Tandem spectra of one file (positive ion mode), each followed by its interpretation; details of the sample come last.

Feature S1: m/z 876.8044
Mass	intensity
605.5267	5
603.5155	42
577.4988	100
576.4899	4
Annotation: The ion is C55H106NO6+. A better scan would help confirm this. Retention 0.1 min.

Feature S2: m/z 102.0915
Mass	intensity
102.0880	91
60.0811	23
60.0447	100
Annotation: Neutral losses: C2H2O to 60.0811, C3H6 to 60.0447. Candidate ion formulas, none certain: C5H12NO+, score 0.81. Under C5H12NO+: main product ions: 60.0811 C3H10N+, 60.0447 C2H6NO+. Retention 0.1 min.

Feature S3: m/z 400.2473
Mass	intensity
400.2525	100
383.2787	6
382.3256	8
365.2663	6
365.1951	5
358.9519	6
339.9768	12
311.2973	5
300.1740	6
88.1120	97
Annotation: Fragments with one fitting formula: 88.1120 C5H14N+. Candidate ion formulas, none certain: C17H39NO7P+, score 0.13. Retention 0.2 min.

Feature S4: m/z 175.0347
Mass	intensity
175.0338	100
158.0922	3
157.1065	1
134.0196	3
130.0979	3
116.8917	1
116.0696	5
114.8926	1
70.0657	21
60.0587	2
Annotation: Not annotated. Retention 0.4 min.

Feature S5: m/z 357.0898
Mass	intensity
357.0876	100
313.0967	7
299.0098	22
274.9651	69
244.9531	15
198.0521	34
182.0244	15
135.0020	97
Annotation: [M+Na]+ of C16H18N2O4S; a weak lead is Penicillin G, CC1(C)SC2C(NC(=O)Cc3ccccc3)C(=O)N2C1C(=O)O or something close to it. A better scan would help confirm this. Confidence 0.57. Retention 0.4 min.
Peak formulas, by exact mass: 357.0876 C16H18N2NaO4S+ (precursor) | 313.0967 C15H18N2NaO2S+ (CO2 lost) | 299.0098 C12H8N2NaO4S+ (C4H10 lost) | 198.0521 C10H9NNaO2+
Chance of each structure for C16H18N2O4S [M+Na]+: Penicillin G, CC1(C)SC2C(NC(=O)Cc3ccccc3)C(=O)N2C1C(=O)O (0.57) | something else (0.43)

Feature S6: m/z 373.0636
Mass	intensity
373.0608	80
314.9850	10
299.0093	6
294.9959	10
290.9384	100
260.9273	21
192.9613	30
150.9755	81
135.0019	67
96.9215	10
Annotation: Reads as inorganic or metal-containing ion. Confidence 0.80. Retention 0.4 min.

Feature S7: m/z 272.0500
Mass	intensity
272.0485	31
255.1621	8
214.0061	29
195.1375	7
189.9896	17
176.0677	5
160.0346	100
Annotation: Candidate ion formulas, none certain: C13H10N3O2S+, score 0.17. Retention 0.4 min.

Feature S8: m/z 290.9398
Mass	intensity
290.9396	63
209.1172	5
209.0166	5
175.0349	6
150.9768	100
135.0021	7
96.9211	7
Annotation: Reads as inorganic or metal-containing ion. Confidence 0.80. Retention 0.4 min.

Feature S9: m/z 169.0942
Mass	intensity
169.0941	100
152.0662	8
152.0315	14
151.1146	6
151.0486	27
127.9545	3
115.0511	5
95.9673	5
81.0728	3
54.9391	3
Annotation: Neutral losses: NH3 to 152.0662. Retention 0.5 min.

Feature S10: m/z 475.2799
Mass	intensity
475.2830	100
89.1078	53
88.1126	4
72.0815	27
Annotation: Fragments with one fitting formula: 89.1078 C4H13N2+, 88.1126 C5H14N+, 72.0815 C4H10N+. Candidate ion formulas, none certain: C26H39N2O6+, score 0.13. Retention 0.5 min.

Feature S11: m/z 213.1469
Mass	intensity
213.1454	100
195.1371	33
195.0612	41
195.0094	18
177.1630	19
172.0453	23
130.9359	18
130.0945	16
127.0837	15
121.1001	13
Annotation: Unknown. Retention 0.5 min.

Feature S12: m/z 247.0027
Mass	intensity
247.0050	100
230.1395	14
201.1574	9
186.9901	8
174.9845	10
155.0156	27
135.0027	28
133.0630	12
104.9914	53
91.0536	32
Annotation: Unknown. Retention 0.5 min.

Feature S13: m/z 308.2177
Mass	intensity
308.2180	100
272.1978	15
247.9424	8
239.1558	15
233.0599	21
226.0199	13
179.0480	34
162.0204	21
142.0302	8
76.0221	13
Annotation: Unknown. Retention 0.6 min.

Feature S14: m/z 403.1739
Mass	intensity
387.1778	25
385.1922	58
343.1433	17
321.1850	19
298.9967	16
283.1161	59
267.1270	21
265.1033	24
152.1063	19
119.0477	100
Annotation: Ion formula probably C22H27O7+. A better scan would help confirm this. Retention 0.6 min.

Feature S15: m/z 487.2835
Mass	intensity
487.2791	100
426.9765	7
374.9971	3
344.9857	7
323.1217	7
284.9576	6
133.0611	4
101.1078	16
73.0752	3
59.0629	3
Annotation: Fragments with one fitting formula: 101.1078 C5H13N2+, 73.0752 C3H9N2+. Retention 0.6 min.

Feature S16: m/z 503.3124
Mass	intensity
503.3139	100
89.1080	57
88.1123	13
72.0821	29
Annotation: Fragments with one fitting formula: 89.1080 C4H13N2+, 88.1123 C5H14N+. Retention 0.6 min.

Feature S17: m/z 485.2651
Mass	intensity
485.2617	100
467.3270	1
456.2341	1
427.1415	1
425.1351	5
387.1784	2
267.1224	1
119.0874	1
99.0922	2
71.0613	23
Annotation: Fragments with one fitting formula: 99.0922 C5H11N2+, 71.0613 C3H7N2+. Retention 0.6 min.

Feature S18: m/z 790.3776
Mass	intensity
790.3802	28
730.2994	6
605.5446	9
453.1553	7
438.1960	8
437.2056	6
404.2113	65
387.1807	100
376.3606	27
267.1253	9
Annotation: Ion formula probably C44H56NO12+. This ion alone may not settle the call. Confidence 0.54. Retention 0.6 min.
Peak formulas, by exact mass: 790.3802 C44H56NO12+ (precursor) | 453.1553 C25H25O8+ | 438.1960 C18H32NO11+ | 404.2113 C15H34NO11+ | 387.1807 C22H27O6+

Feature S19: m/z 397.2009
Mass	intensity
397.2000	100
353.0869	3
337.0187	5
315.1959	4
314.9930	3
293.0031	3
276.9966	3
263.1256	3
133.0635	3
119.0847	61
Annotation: The ion is C24H29O5+. A better scan would help confirm this. Confidence 0.94. Retention 0.6 min.
Peak formulas, by exact mass: 397.2000 C24H29O5+ (precursor) | 315.1959 C20H27O3+ (C4H2O2 lost) | 119.0847 C9H11+
Chance of each structure for C24H30O6 [M+H-H2O]+: Dimethyldibenzylidene sorbitol, Cc1ccc(C2OC3COC(c4ccc(C)c(C)c4)OC3C(C(O)CO)O2)cc1C (0.17) | Cc1ccc(C)c(C2OC3COC(c4cc(C)ccc4C)OC3C(C(O)CO)O2)c1 (0.06) | something else (0.77)

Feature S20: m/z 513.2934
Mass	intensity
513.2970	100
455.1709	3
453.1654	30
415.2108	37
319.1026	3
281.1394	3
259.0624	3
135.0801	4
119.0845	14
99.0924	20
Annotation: Fragments with one fitting formula: 119.0845 C9H11+, 99.0924 C5H11N2+. Retention 0.6 min.

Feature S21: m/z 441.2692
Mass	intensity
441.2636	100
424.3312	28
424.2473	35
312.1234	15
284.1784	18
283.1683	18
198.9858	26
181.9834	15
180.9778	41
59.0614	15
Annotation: Not annotated. Retention 1.0 min.

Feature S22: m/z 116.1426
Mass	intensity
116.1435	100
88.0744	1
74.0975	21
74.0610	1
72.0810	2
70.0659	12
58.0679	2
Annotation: Fragments with one fitting formula: 72.0810 C4H10N+. Retention 1.1 min.

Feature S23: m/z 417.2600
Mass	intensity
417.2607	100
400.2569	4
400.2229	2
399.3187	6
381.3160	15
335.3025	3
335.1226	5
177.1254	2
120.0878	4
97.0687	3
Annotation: Unassigned. Retention 1.2 min.

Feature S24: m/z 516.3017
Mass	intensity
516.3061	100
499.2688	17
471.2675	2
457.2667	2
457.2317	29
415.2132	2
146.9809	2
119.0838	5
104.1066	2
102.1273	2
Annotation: Fragments with one fitting formula: 104.1066 C5H14NO+, 102.1273 C6H16N+. Retention 1.2 min.

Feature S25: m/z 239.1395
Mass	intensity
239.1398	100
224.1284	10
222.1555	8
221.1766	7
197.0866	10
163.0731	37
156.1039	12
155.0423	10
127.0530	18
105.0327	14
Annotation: Ion formula probably C12H19N2O3+. This ion alone may not settle the call. Retention 1.2 min.

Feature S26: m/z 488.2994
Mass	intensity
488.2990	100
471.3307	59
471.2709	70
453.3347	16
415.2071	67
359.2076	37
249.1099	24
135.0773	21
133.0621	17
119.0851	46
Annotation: Neutral losses: NH3 to 471.2709. Fragments with one fitting formula: 119.0851 C9H11+. Retention 1.2 min.

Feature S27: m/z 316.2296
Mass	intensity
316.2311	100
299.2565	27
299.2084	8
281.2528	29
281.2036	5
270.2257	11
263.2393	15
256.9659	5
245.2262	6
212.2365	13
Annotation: No confident match or formula. Retention 1.3 min.

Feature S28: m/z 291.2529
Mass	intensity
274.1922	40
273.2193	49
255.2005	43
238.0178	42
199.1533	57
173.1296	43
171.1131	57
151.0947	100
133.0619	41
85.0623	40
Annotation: Ion formula probably C16H35O4+. A better scan would help confirm this. Retention 1.3 min.

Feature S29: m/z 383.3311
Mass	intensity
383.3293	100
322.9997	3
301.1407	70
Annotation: Ion formula probably C27H43O+. This spectrum alone may not be enough to confirm it. Retention 1.4 min.

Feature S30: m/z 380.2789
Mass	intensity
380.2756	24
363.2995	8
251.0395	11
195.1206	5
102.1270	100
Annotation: Fragments with one fitting formula: 102.1270 C6H16N+. Candidate ion formulas, none certain: C22H38NO4+, score 0.24. Retention 1.4 min.

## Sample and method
Species: Homo sapiens
Sample: time: 24 h; treatment: oleic acid 200 uM; material: cultured hepatoma cells; strain: HuH-7 Lok; genotype: GCKR P446L overexpression; medium: delipidated serum DMEM; method: positive mode QTOF lipidomics
Project: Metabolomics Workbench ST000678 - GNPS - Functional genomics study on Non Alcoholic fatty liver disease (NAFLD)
Tags: Metabolomics Workbench, ST000678, MS analysis
